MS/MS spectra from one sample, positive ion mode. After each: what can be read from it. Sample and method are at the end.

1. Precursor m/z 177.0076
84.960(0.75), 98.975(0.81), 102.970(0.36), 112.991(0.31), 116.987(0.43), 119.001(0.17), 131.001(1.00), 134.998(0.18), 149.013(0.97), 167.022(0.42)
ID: Probably not a sample metabolite as such: calcium adduct ion, CaC4H9O5+. (p = 0.78). Retention time: 0.2 min.

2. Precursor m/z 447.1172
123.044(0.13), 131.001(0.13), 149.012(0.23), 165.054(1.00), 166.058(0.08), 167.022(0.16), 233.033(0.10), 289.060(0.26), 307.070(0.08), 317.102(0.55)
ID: Tentative formulas, best first: C16H23N4O9S+, score 0.19. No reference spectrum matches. Retention time: 2.0 min.

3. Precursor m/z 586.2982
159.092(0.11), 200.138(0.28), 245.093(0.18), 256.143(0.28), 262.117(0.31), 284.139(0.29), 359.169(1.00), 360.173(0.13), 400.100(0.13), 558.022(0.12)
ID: C28H40N7O7+; most likely C28H39N7O7 as [M+H]+. No structure assigned. Likely class: Polypeptides. (p = 0.89). Retention time: 3.5 min.
Assigned peaks: 159.092 = C10H11N2+; 245.093 = C13H13N2O3+; 262.117 = C13H16N3O3+; 284.139 = C16H18N3O2+; 400.100 = C16H14N7O6+ (loss of C12H26O)
Possible structures for C28H39N7O7 [M+H]+ (probability): CCC(C)C(NC(=O)C(N)CC(N)=O)C(=O)N1CCCC1C(=O)NC(Cc1c[nH]c2ccccc12)C(=O)NCC(=O)O (in silico), p=0.09; CC(C)CC(NC(=O)C(N)CC(N)=O)C(=O)N1CCCC1C(=O)NC(Cc1c[nH]c2ccccc12)C(=O)NCC(=O)O (in silico), p=0.04; not listed, p=0.87

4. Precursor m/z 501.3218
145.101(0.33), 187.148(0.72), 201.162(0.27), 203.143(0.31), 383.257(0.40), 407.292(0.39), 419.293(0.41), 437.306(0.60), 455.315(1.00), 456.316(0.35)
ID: Mass differences fit CH2O2 to 455.315, CH2O2 + H2O to 437.306. Fragments with one fitting formula: 145.101 C11H13+. Formula: undetermined. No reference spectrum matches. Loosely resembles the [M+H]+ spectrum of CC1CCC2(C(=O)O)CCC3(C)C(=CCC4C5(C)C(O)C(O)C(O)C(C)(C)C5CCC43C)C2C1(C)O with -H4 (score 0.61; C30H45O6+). Retention time: 5.5 min.

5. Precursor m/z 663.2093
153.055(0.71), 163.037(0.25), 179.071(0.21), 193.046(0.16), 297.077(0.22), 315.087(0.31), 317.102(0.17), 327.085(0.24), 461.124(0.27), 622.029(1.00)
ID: Fragments with one fitting formula: 153.055 C8H9O3+. Formula: undetermined. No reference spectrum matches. Retention time: 4.1 min.

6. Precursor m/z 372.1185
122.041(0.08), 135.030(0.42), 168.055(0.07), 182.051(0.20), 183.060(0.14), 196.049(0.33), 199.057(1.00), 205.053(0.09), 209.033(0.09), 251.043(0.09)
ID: Fragments with one fitting formula: 168.055 C10H6N3+. Tentative formulas, best first: C16H20F2N3O3S+, score 0.31. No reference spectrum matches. Retention time: 1.3 min.

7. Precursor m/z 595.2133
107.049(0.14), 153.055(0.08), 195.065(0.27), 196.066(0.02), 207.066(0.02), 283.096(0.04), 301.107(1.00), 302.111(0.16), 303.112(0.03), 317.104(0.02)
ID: Fragments with one fitting formula: 153.055 C8H9O3+, 107.049 C7H7O+. Formula: undetermined. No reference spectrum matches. Retention time: 3.2 min.

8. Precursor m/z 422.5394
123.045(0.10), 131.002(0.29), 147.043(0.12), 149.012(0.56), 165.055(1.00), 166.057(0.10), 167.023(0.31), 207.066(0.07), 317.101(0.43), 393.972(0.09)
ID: Fragments with one fitting formula: 123.045 C7H7O2+. Formula: undetermined. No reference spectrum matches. Retention time: 1.9 min.

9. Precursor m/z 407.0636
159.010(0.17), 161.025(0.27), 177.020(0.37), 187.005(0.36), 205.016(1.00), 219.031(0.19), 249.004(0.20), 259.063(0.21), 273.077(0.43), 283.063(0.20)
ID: Tentative formulas, best first: C17H16N2O8P+, score 0.46. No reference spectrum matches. Retention time: 1.3 min.

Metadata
Source given for the study: food metagenome
MS platform: maXis
Method: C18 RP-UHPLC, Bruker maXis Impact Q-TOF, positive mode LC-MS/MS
Extract: ethanol
Material: food and beverage
Data set: Global Foodomics dataset 3500
